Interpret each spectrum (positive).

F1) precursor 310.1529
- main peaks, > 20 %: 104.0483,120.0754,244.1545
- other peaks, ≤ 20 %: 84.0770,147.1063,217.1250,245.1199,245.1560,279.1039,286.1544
Ranked ion formulas (unconfirmed): C18H20N3O2+ (41% of fragment height). tR 2.4 min.

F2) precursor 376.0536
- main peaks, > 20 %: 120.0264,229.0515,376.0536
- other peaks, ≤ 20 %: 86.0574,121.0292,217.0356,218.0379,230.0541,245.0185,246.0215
Unassigned. tR 2.6 min.

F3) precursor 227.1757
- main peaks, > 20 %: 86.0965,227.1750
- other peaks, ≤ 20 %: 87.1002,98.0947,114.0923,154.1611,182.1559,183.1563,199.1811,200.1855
Ion C12H23N2O2+, likely [M+H]+ of C12H22N2O2; structure open. This scan alone may not settle the call. tR 2.8 min.
Candidates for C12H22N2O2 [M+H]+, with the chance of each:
Cyclo(L-leucyl-leucyl), CC(C)CC1NC(=O)C(CC(C)C)NC1=O: 30%
Cyclo-(Leu-Ile), CCC(C)C1N=C(O)C(CC(C)C)N=C1O: 9%
cyclo(L-isoleucyl-isoleucyl), CCC(C)C1NC(=O)C(C(C)CC)NC1=O: 5%
something else: 56%

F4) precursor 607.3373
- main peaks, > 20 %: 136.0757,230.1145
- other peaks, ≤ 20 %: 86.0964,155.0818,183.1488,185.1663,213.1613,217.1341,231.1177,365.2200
Fragments with one fitting formula: 86.0964 C5H12N+. tR 2.8 min.

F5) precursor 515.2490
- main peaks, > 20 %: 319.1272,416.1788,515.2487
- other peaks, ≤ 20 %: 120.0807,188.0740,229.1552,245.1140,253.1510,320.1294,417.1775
Ion C24H36N4NaO7+, likely [M+Na]+ of C24H36N4O7; structure open. Another ion of the same compound would help confirm this. tR 3.1 min.

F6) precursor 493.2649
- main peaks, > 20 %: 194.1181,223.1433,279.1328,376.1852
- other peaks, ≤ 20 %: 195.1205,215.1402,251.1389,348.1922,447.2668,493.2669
Fragment formulas: 279.1328 C14H19N2O4+, 194.1181 C11H16NO2+. Ion C24H37N4O7+, likely [M+H]+ of C24H36N4O7; structure open. tR 3.1 min.

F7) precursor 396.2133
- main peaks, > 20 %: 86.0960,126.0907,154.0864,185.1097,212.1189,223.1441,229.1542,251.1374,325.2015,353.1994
Ion C19H30N3O6+, likely [M+H]+ of C19H29N3O6; structure open. This scan alone may not settle the call. tR 3.0 min.

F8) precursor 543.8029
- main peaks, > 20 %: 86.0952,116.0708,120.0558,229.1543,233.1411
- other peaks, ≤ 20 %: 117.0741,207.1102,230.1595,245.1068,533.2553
Fragments with one fitting formula: 116.0708 C5H10NO2+, 86.0952 C5H12N+. Possible markers: 86.0952 (leucine or isoleucine immonium). tR 3.0 min.

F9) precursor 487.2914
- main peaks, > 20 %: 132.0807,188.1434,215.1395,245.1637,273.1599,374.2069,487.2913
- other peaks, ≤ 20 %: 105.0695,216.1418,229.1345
Ion C26H39N4O5+, likely [M+H]+ of C26H38N4O5; structure open. tR 2.9 min.

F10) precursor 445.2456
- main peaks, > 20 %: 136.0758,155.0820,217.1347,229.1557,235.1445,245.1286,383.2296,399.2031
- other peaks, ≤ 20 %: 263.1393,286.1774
Losses from the precursor: C2H6O to 399.2031. tR 2.8 min.

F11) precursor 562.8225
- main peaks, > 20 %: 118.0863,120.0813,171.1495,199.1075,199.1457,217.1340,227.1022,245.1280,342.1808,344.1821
Fragments with one fitting formula: 171.1495 C9H19N2O+, 120.0813 C8H10N+, 118.0863 C5H12NO2+. Possible markers: 120.0813 (phenylalanine immonium). tR 2.8 min.

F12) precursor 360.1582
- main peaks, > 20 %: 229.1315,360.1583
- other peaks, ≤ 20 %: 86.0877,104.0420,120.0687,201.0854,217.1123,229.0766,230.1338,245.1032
Ranked ion formulas (unconfirmed): C15H26N3O5S+ (79% of fragment height). tR 2.4 min.

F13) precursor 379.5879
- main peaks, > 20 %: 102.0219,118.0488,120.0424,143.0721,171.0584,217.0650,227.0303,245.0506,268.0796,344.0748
Fragments with one fitting formula: 118.0488 C4H8NO3+. tR 2.6 min.

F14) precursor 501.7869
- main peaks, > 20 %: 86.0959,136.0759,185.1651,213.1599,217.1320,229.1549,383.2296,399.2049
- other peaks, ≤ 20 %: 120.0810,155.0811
Fragments with one fitting formula: 136.0759 C8H10NO+, 120.0810 C8H10N+, 86.0959 C5H12N+. Possible markers: 136.0759 (tyrosine immonium), 120.0810 (phenylalanine immonium), 86.0959 (leucine or isoleucine immonium). tR 2.9 min.

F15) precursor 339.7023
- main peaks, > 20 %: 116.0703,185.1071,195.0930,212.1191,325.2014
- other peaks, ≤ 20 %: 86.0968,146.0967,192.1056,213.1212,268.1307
Fragments with one fitting formula: 116.0703 C5H10NO2+, 86.0968 C5H12N+. Possible markers: 86.0968 (leucine or isoleucine immonium). tR 2.9 min.

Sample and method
Organism listed for the study: Homo sapiens
MS platform: maXis
Medium: tryptic soy broth
Material: culture supernatant
Extract: SPE, 100% methanol elution
Setting: anaerobic
Strain: Bacteroides sp. 1 1 30
Method: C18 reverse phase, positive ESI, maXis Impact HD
Dataset: HMP cultures full set
MassIVE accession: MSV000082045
